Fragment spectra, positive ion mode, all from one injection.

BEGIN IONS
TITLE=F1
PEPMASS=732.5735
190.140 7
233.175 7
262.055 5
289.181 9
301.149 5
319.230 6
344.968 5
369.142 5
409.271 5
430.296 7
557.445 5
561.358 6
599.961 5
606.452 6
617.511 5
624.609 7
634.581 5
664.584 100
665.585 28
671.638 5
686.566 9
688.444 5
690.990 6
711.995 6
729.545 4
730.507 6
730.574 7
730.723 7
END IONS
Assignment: Best ion formula, uncertain: C44H78NO7+. A better scan would help confirm this. Retention 11.9 min.
Peaks: m/z 617.511 C39H69O5+ (C5H9NO2 lost); m/z 430.296 C26H40NO4+; m/z 233.175 C12H25O4+

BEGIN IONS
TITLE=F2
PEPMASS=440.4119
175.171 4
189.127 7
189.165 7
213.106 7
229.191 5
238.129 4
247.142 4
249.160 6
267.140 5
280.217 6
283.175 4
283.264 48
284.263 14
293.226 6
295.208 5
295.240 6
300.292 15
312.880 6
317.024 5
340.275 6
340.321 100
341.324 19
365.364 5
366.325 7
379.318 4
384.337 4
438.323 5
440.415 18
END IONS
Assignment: Best ion formula, uncertain: C27H54NO3+. A better scan would help confirm this. Retention 7.4 min.
Peaks: m/z 340.321 C21H42NO2+ (C6H12O lost); m/z 283.264 C18H35O2+ (C9H19NO lost); m/z 189.127 C13H17O+

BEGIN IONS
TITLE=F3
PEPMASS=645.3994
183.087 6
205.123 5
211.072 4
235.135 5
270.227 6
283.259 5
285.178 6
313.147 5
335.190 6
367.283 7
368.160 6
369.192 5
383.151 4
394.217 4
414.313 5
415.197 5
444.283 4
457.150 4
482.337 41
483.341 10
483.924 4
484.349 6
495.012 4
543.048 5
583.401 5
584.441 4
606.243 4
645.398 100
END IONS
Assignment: Best ion formula, uncertain: C35H58NaO9+. A better scan would help confirm this. Retention 7.3 min.
Peaks: m/z 645.398 C35H58NaO9+ (precursor); m/z 482.337 C29H47NaO4+•; m/z 444.283 C25H41NaO5+•; m/z 415.197 C20H31O9+; m/z 414.313 C27H42O3+•; m/z 369.192 C19H29O7+; m/z 211.072 C12H12NaO2+; m/z 205.123 C13H17O2+; m/z 183.087 C6H15O6+

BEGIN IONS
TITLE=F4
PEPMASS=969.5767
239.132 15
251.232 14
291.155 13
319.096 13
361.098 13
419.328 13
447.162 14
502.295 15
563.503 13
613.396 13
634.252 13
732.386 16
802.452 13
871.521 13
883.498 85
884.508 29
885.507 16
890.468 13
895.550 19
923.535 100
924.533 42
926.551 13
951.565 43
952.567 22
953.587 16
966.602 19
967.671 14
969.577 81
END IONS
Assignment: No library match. No confident formula. Neutral losses: H2O to 951.565, C2H6O to 923.535. Retention 8.7 min.

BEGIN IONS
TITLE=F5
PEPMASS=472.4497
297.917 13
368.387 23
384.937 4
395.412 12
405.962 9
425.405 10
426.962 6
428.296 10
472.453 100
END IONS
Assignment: Best ion formula, uncertain: C32H58NO+. Retention 11.1 min.

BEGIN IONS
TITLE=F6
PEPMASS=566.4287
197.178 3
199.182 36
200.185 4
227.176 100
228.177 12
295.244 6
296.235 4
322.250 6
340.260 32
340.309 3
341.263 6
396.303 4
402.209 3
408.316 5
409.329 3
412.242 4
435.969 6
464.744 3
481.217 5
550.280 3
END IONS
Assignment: C30H56N5O5+; most likely C30H55N5O5 as [M+H]+. No structure assigned. A better scan would help confirm this. Retention 6.7 min.
Structure candidates for C30H55N5O5 [M+H]+, most likely first: CC(C)CC1NC(=O)C(CC(C)C)NC(=O)C(CC(C)C)NC(=O)C(CC(C)C)NC(=O)C(CC(C)C)NC1=O (0.13); Cyclo-(L-Ile-Leu-Leu-Leu-Leu), CCC(C)C1NC(=O)C(CC(C)C)NC(=O)C(CC(C)C)NC(=O)C(CC(C)C)NC(=O)C(CC(C)C)NC1=O (0.08); Viscumamide, CCC(C)C1NC(=O)C(CC(C)C)NC(=O)C(C(C)CC)NC(=O)C(CC(C)C)NC(=O)C(CC(C)C)NC1=O (0.07); Clavatustide C, CCC(C)C1NC(=O)C(CC(C)C)NC(=O)C(CC(C)C)NC(=O)C(CC(C)C)NC(=O)C(C(C)CC)NC1=O (0.05); none of these (0.67)
Peaks: m/z 408.316 C18H42N5O5+ (C12H14 lost); m/z 340.260 C18H34N3O3+; m/z 227.176 C12H23N2O2+

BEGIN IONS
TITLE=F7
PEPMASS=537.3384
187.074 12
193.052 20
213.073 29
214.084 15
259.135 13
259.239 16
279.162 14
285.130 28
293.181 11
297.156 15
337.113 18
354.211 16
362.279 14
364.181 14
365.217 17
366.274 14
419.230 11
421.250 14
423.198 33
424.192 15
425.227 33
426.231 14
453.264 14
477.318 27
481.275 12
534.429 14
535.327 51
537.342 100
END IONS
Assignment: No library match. No confident formula. Neutral losses: C4H8 to 481.275, C2H4O2 to 477.318. Retention 8.8 min.

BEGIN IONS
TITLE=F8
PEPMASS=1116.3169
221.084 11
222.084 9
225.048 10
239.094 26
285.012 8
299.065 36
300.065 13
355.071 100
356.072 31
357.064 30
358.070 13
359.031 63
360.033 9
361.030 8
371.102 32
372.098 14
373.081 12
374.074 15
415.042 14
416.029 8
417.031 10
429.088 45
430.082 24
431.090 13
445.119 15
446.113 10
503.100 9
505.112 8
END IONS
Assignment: Likely siloxane background ion. Retention 10.2 min.

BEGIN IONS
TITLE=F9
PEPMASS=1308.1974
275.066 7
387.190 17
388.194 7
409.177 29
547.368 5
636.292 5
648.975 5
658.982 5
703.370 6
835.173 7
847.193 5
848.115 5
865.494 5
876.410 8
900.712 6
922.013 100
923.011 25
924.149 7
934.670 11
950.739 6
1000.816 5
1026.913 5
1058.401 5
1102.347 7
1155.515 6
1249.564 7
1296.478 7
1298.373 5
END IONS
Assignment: Best ion formula, uncertain: C80H159N2O10+. Retention 5.7 min.

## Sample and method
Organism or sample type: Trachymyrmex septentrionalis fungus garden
Acquired on: maXis
Material: fungus garden
Method: C18 reversed phase, ESI, maXis Q-TOF
Extract: dichloromethane/methanol
Title: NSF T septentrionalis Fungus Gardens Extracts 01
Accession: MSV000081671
